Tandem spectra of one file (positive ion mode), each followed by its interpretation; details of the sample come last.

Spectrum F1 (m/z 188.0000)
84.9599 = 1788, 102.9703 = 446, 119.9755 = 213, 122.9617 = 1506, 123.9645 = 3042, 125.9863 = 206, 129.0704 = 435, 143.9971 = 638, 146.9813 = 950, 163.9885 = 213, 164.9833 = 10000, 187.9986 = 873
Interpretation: Likely inorganic or metal-containing ion. It comes off at 4.1 min.

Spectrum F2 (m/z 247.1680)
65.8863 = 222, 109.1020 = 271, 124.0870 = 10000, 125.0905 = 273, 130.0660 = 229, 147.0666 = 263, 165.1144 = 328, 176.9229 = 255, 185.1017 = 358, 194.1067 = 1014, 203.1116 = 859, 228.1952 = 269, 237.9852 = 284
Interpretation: Best ion formula, uncertain: C16H23O2+. This scan alone may not settle the call. It comes off at 4.1 min.

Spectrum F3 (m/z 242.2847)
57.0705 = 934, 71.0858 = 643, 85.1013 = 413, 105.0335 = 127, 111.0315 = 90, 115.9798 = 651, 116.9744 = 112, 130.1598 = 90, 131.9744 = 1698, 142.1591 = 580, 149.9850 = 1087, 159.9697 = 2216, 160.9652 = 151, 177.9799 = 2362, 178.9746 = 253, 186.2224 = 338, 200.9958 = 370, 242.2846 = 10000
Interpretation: The ion is C16H36N+. It comes off at 4.1 min.

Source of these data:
Mass spectrometer: Q Exactive
Run details: run type: blank; method: C18 positive ESI, Q Exactive
Data set: Amerindians UrbanizationGradient
